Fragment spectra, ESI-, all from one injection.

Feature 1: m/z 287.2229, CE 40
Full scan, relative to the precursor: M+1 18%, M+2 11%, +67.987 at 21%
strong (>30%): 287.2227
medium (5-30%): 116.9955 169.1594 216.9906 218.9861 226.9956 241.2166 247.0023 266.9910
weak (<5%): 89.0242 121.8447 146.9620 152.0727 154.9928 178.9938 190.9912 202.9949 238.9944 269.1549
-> Precursor loses CH2O2 to 241.2166. RT 455 s.

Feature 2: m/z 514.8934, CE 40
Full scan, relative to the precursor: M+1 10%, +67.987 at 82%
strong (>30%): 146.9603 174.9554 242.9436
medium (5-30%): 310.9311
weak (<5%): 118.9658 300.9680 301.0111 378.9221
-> Likely inorganic or metal-containing ion. (p = 0.80). RT 453 s.

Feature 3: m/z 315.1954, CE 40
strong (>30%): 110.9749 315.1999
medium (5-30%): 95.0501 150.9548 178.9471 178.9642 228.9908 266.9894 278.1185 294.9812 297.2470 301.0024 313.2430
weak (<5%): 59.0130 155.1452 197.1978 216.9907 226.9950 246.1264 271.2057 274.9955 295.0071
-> Not annotated. The spectrum may be mixed. RT 454 s.

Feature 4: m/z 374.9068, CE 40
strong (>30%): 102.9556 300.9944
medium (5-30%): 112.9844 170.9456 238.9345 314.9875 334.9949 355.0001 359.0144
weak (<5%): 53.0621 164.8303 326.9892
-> Probably not a sample metabolite as such: salt cluster ion, C5H5O10ClNa5-. This scan alone may not settle the call. (p = 0.95) The spectrum may be mixed. RT 455 s.

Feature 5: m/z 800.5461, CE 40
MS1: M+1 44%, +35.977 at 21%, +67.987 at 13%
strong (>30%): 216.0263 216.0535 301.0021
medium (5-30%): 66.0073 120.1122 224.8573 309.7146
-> A weak lead: PC 34:3, C42H78NO8P, [M+HCOO]-. This scan alone may not settle the call. (p = 0.66). RT 455 s.

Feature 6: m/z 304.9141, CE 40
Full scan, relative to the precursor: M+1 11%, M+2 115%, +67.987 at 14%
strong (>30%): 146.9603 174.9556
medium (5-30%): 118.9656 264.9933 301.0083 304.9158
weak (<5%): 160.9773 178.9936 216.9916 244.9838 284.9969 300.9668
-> Likely inorganic or metal-containing ion. (p = 0.80). RT 454 s.

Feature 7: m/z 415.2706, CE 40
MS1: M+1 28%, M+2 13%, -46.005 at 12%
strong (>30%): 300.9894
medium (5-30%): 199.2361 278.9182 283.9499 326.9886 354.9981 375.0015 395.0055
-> Ion formula probably C22H39O7-. This scan alone may not settle the call. Much of the strong signal is not assigned to this ion. RT 455 s.

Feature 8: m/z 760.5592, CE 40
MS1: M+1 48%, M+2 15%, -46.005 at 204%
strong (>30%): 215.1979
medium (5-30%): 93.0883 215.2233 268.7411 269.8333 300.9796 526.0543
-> Ion formula C41H78NO11-; adduct and structure open. Another ion of the same compound would help confirm this. Much of the strong signal is not assigned to this ion. RT 452 s.

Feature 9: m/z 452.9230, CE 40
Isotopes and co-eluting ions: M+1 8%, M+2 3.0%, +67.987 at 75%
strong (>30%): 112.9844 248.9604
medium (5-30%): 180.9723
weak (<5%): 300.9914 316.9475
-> Likely inorganic or metal-containing ion. (p = 0.80). RT 453 s.

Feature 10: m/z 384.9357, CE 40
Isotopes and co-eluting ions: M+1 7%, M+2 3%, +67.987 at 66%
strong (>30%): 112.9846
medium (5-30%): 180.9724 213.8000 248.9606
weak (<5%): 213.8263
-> Probably not a sample metabolite as such: salt cluster ion, C6O6F9Na2-. (p = 0.96). RT 453 s.

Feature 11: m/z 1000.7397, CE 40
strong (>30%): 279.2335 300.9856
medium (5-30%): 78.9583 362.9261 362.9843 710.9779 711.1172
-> Ion formula probably C59H103NO9P-. This scan alone may not settle the call. RT 454 s.

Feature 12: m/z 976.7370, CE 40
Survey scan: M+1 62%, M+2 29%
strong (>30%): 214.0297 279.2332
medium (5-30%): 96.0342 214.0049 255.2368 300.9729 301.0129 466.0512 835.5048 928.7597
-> Ion formula probably C57H103NO9P-. This scan alone may not settle the call. RT 454 s.

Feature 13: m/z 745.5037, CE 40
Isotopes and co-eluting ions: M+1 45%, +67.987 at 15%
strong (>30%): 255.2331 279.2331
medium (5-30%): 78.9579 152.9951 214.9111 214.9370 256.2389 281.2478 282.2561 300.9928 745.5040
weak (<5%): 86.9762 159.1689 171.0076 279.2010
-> Main product ions: 281.2478 C18H33O2-, 152.9951 C3H6O5P-, 78.9579 O3P-. Ion formula C40H74O10P-; adduct and structure open. RT 453 s.

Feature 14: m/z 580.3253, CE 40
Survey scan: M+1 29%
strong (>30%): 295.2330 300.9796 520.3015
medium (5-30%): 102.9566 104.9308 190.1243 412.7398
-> Precursor loses C2H4O2 to 520.3015. Ion formula C27H51NO10P-; adduct and structure open. This scan alone may not settle the call. RT 454 s.

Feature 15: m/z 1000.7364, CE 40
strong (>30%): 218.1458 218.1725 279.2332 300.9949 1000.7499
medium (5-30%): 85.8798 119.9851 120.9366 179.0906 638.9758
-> Assigned ions: 179.0906 C7H15O5-, 119.9851 C2H3NO3P-. Ion formula probably C59H103NO9P-. RT 454 s.

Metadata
Sample origin: Triticum aestivum
Acquired on: Thermo Q Exactive HF-X Orbitrap
Method: negative polarity, C18
Strain: Zhoumai 22
Material: grain
Extract: 80% methanol
Sample: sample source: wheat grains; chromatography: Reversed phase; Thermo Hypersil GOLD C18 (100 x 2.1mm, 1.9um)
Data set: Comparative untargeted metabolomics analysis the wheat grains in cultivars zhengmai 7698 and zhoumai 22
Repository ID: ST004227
